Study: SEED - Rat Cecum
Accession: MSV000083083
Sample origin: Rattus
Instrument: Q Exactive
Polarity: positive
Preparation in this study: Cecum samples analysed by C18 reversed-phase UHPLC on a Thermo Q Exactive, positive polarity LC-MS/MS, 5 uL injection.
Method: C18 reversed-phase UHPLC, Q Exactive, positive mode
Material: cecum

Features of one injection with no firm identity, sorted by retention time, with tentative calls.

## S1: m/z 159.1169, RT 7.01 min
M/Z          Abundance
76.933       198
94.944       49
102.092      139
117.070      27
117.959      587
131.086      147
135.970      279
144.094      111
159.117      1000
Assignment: The ion is C12H15+. Possibly formed in the source.

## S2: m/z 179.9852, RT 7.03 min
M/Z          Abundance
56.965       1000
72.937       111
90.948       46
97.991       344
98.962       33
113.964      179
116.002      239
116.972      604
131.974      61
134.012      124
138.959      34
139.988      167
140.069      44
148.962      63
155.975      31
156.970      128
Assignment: Likely inorganic or metal-containing ion. (p = 0.80)

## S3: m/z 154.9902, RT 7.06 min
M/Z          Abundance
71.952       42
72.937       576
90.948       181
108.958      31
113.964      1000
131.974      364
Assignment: Likely inorganic or metal-containing ion. (p = 0.80)

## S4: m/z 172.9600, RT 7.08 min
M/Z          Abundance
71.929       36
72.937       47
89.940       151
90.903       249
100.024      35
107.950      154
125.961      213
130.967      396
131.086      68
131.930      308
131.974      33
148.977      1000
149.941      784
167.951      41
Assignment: Likely inorganic or metal-containing ion. (p = 0.80)

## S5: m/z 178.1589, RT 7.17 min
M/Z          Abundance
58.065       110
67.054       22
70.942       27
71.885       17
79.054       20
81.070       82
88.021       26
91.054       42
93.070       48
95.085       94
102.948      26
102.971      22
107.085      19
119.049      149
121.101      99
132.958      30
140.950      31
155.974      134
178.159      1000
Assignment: The ion is C12H20N+. (p = 0.92).
Peak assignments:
58.065: C3H8N+
67.054: C5H7+
79.054: C6H7+ (loss of C6H13N)
81.070: C6H9+ (loss of C6H11N)
91.054: C7H7+ (loss of C5H13N)
93.070: C7H9+ (loss of C5H11N)
95.085: C7H11+ (loss of C5H9N)
107.085: C8H11+ (loss of C4H9N)
121.101: C9H13+ (loss of C3H7N)
178.159: C12H20N+ precursor

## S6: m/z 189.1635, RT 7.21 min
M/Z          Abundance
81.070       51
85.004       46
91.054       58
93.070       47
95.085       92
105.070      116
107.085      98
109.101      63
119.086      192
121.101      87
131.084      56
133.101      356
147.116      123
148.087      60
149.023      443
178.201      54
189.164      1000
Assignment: The ion is C14H21+. (p = 1.00).
Candidates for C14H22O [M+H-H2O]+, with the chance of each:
C=C(C)C1CCC2(C)CCC(O)C=C2C1 9%
CC1(O)CCC2C=CCC3C(C21)C3(C)C (in silico) 3%
CC1=CC2(C=CC(C)O2)C(C(C)C)CC1 3%
something else 85%
Peak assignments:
81.070: C6H9+
91.054: C7H7+ (loss of C7H14)
93.070: C7H9+ (loss of C7H12)
95.085: C7H11+ (loss of C7H10)
105.070: C8H9+ (loss of C6H12)
107.085: C8H11+ (loss of C6H10)
109.101: C8H13+ (loss of C6H8)
119.086: C9H11+ (loss of C5H10)
121.101: C9H13+ (loss of C5H8)
133.101: C10H13+ (loss of C4H8)
147.116: C11H15+ (loss of C3H6)
189.164: C14H21+ precursor

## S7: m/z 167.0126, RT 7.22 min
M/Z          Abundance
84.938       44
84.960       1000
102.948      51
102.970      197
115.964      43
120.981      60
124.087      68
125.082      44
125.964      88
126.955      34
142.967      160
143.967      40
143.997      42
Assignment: Likely inorganic or metal-containing ion. (p = 0.80)

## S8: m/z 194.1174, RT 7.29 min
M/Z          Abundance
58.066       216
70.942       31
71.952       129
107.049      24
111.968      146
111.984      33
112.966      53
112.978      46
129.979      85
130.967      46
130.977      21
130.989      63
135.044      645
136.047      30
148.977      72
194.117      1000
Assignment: Likely formula C11H16NO2 ([M]+, ion C11H16NO2+). (p = 0.74).
Candidates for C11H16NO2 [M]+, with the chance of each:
(4-carboxyphenyl)methyl-trimethylazanium, C[N+](C)(C)Cc1ccc(C(=O)O)cc1 53%
something else 47%
Peak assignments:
58.066: C3H8N+
135.044: C8H7O2+ (loss of C3H9N)
194.117: C11H16NO2+ precursor

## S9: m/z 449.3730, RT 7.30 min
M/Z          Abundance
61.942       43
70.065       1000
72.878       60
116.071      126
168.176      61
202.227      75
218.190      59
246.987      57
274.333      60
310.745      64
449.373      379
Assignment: Best ion formula, uncertain: C27H49N2O3+. (p = 0.68).
Peak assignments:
70.065: C4H8N+
116.071: C5H10NO2+
218.190: C15H24N+
449.373: C27H49N2O3+ precursor

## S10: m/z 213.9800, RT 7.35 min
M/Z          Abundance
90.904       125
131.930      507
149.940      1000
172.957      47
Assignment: Likely inorganic or metal-containing ion. (p = 0.80)

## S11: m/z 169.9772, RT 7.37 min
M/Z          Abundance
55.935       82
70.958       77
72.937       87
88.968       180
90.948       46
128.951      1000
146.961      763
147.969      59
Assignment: Likely inorganic or metal-containing ion. (p = 0.80)

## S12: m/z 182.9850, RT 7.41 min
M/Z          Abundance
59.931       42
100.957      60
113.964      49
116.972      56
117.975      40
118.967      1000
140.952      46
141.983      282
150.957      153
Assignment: Likely inorganic or metal-containing ion. (p = 0.80)

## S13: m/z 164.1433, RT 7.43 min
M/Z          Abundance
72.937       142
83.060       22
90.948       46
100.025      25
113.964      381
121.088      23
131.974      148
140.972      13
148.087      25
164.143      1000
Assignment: Likely inorganic or metal-containing ion. (p = 0.80)

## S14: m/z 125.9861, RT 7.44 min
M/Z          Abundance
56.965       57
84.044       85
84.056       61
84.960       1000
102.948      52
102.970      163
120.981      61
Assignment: Probably not a sample metabolite as such: calcium adduct ion, CaC3H4NO2+. (p = 0.65)

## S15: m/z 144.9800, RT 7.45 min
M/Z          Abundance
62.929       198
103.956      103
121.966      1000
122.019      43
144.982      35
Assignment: Likely inorganic or metal-containing ion. (p = 0.80)
